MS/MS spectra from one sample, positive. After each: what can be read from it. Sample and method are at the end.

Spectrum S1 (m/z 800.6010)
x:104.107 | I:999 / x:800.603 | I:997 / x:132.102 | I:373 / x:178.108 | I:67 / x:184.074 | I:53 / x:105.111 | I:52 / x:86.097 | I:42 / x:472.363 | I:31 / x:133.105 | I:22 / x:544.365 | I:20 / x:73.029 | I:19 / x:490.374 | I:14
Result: Ion formula probably C48H82NO8+. Retention time: 1311 s.
Assigned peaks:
- 86.097 C5H12N+
- 104.107 C5H14NO+
- 132.102 C6H14NO2+
- 178.108 C7H16NO4+
- 800.603 precursor

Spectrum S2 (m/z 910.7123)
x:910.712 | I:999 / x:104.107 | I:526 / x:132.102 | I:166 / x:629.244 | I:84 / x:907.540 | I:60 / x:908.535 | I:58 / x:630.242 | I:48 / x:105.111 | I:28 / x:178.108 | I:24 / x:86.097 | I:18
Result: Ion formula probably C56H96NO8+. Retention time: 1311 s.
Assigned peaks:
- 104.107 C5H14NO+
- 132.102 C6H14NO2+
- 178.108 C7H16NO4+
- 910.712 precursor

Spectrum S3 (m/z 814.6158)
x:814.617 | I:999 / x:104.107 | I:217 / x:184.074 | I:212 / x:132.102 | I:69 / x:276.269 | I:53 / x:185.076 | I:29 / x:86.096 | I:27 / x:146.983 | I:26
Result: By mass alone: 132.102 C6H14NO2+, 104.107 C5H14NO+, 86.096 C5H12N+. No formula scored well. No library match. Retention time: 1315 s.

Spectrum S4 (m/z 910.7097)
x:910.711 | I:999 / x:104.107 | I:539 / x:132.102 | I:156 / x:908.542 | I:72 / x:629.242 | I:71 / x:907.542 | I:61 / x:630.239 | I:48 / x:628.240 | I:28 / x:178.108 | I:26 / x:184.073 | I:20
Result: Ion formula probably C56H96NO8+. Retention time: 1312 s.
Assigned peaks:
- 104.107 C5H14NO+
- 132.102 C6H14NO2+
- 178.108 C7H16NO4+
- 910.711 precursor

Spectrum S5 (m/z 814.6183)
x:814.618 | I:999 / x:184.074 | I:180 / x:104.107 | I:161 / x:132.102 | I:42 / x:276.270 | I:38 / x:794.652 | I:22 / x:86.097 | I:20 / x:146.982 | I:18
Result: By mass alone: 104.107 C5H14NO+, 86.097 C5H12N+. No formula scored well. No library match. Retention time: 1314 s.

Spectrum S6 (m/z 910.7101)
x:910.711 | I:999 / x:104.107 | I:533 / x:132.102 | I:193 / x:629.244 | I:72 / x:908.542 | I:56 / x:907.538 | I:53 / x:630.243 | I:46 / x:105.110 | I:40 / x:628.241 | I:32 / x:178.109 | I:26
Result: By mass alone: 132.102 C6H14NO2+, 104.107 C5H14NO+. No formula scored well. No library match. Retention time: 1314 s.

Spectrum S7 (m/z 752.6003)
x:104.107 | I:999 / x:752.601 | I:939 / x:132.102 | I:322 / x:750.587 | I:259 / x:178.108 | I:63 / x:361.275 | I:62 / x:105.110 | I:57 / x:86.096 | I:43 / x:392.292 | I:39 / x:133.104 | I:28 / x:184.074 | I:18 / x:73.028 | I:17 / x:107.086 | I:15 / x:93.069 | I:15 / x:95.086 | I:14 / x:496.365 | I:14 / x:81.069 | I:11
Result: Ion formula probably C44H82NO8+. Retention time: 1330 s.
Assigned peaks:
- 86.096 C5H12N+
- 104.107 C5H14NO+
- 132.102 C6H14NO2+
- 178.108 C7H16NO4+
- 361.275 C23H37O3+
- 752.601 precursor

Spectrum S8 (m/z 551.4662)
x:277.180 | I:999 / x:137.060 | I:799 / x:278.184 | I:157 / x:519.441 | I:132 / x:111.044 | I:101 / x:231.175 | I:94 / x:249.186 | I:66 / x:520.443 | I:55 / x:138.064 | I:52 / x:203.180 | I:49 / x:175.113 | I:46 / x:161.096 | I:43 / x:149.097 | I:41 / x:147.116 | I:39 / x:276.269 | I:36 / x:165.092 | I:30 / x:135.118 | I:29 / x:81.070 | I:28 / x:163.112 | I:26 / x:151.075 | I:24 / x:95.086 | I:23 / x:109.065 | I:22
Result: Neutral losses: CH4O to 519.441. By mass alone: 111.044 C6H7O2+. No formula scored well. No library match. Retention time: 1318 s.

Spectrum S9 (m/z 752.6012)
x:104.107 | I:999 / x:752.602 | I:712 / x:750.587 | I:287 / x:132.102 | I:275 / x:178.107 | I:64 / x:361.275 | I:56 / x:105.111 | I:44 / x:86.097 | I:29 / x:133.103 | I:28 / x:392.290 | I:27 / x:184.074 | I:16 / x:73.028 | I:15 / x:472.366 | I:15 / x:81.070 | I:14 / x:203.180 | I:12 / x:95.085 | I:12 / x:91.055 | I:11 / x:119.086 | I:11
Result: Ion formula probably C44H82NO8+. Retention time: 1329 s.
Assigned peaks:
- 104.107 C5H14NO+
- 132.102 C6H14NO2+
- 178.107 C7H16NO4+
- 361.275 C23H37O3+
- 752.602 precursor

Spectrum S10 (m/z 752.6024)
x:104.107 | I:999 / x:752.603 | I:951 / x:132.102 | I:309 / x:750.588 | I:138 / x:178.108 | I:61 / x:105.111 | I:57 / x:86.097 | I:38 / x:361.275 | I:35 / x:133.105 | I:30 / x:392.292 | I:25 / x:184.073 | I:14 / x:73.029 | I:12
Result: Ion formula probably C44H82NO8+. Retention time: 1333 s.
Assigned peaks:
- 104.107 C5H14NO+
- 132.102 C6H14NO2+
- 178.108 C7H16NO4+
- 752.603 precursor

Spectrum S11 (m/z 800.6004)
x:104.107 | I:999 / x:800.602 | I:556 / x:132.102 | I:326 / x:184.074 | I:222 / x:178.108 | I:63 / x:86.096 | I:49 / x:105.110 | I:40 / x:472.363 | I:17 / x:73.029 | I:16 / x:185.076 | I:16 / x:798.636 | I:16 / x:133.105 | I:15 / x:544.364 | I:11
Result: Ion formula probably C48H82NO8+. Retention time: 1326 s.
Assigned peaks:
- 86.096 C5H12N+
- 104.107 C5H14NO+
- 132.102 C6H14NO2+
- 178.108 C7H16NO4+
- 184.074 C9H12O4+•
- 800.602 precursor

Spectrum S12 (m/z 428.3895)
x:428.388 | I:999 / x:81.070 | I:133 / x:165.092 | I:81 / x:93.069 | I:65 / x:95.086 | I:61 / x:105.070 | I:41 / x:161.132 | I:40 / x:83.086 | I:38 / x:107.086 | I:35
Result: Ion formula probably C29H50NO+. A better scan would help confirm this. Retention time: 1311 s.
Assigned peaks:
- 81.070 C6H9+
- 83.086 C6H11+
- 93.069 C7H9+
- 95.086 C7H11+
- 105.070 C8H9+
- 107.086 C8H11+
- 161.132 C12H17+
- 428.388 precursor

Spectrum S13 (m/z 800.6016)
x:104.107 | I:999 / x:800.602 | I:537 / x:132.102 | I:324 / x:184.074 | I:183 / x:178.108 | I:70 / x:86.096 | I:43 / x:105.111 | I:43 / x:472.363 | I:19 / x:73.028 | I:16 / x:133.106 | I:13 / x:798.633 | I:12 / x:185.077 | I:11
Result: Ion formula probably C48H82NO8+. Retention time: 1323 s.
Assigned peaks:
- 86.096 C5H12N+
- 104.107 C5H14NO+
- 132.102 C6H14NO2+
- 178.108 C7H16NO4+
- 184.074 C9H12O4+•
- 800.602 precursor

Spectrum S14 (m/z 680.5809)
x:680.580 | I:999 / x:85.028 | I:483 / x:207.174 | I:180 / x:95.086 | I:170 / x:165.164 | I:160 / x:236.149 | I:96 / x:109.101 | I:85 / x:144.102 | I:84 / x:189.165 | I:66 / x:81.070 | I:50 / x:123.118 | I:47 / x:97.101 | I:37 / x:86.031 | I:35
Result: Tentative formulas, best first: C41H78NO6+ (score 0.89, explains 95%). Assuming C41H78NO6+: fragments: 236.149 C10H22NO5+, 207.174 C14H23O+, 189.165 C14H21+, 165.164 C12H21+, 123.118 C9H15+, 109.101 C8H13+, 97.101 C7H13+, 95.086 C7H11+, 85.028 C4H5O2+, 81.070 C6H9+. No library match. Retention time: 1313 s.

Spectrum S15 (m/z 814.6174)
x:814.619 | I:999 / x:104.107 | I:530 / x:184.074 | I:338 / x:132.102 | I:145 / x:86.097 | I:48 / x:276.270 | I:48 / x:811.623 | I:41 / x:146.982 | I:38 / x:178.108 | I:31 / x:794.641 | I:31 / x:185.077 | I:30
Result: By mass alone: 132.102 C6H14NO2+, 104.107 C5H14NO+, 86.097 C5H12N+. No formula scored well. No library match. Retention time: 1328 s.

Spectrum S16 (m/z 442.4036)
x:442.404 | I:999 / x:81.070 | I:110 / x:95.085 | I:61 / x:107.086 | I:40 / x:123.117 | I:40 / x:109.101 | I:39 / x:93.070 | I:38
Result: Composition C30H52NO+; not identified further. A better scan would help confirm this. Retention time: 1314 s.
Assigned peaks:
- 81.070 C6H9+
- 93.070 C7H9+
- 95.085 C7H11+
- 107.086 C8H11+
- 109.101 C8H13+
- 123.117 C9H15+
- 442.404 precursor

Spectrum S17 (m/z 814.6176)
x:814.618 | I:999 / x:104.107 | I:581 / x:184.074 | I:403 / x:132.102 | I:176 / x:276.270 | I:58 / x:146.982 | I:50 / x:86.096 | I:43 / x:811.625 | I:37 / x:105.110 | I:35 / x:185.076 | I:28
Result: By mass alone: 132.102 C6H14NO2+, 104.107 C5H14NO+, 86.096 C5H12N+. No formula scored well. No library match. Retention time: 1329 s.

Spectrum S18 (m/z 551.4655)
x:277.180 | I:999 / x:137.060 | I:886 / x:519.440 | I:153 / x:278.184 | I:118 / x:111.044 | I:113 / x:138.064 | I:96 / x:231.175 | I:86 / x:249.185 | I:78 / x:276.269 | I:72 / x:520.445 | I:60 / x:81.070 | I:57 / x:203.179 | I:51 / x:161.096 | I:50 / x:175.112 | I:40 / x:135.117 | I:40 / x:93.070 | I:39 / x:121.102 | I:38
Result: Neutral losses: CH4O to 519.440. Tentative formulas, best first: C34H63O5+ (score 0.87, explains 80%). Assuming C34H63O5+: assigned ions: 519.440 C33H59O4+, 277.180 C17H25O3+, 249.185 C16H25O2+, 231.175 C16H23O+, 203.179 C15H23+, 161.096 C11H13O+, 137.060 C8H9O2+, 111.044 C6H7O2+, 81.070 C6H9+. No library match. Retention time: 1317 s.

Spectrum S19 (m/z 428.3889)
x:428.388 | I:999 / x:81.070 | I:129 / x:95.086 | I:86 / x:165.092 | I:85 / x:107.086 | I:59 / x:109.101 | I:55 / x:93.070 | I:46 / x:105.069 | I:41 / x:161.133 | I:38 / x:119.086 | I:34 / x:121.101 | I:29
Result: Ion formula probably C29H50NO+. A better scan would help confirm this. Retention time: 1310 s.
Assigned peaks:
- 81.070 C6H9+
- 93.070 C7H9+
- 95.086 C7H11+
- 105.069 C8H9+
- 107.086 C8H11+
- 109.101 C8H13+
- 119.086 C9H11+
- 121.101 C9H13+
- 161.133 C12H17+
- 428.388 precursor

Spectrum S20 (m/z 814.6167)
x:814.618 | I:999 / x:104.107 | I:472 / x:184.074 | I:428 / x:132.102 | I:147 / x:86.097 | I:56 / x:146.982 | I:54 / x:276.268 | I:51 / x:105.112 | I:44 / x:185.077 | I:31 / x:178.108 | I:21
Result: By mass alone: 132.102 C6H14NO2+, 104.107 C5H14NO+, 86.097 C5H12N+. No formula scored well. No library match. Retention time: 1331 s.

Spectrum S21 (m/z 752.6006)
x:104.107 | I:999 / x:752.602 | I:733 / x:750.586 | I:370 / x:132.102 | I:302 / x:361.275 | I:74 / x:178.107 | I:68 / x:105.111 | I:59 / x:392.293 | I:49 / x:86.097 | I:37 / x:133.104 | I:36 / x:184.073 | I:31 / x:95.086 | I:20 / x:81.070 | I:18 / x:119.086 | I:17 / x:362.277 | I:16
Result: Ion formula probably C44H82NO8+. Retention time: 1328 s.
Assigned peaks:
- 104.107 C5H14NO+
- 132.102 C6H14NO2+
- 178.107 C7H16NO4+
- 361.275 C23H37O3+
- 392.293 C27H38NO+
- 752.602 precursor

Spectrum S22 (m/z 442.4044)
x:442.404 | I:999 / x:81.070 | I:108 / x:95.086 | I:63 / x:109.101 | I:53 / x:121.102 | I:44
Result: Ion formula probably C30H52NO+. Retention time: 1331 s.
Assigned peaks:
- 81.070 C6H9+
- 95.086 C7H11+
- 109.101 C8H13+
- 121.102 C9H13+
- 442.404 precursor

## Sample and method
Species: Orbicella faveolata
MS platform: impact II
Preparation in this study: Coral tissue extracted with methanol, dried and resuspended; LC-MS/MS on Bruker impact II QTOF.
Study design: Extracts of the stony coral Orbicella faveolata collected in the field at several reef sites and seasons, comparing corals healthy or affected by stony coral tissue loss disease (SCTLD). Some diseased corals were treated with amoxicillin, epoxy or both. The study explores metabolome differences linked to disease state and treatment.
Material: coral tissue extract
Health: healthy (SCTLD absent)
Setting: ECA
Treatment: amoxicillin and epoxy
Time: Winter
Title: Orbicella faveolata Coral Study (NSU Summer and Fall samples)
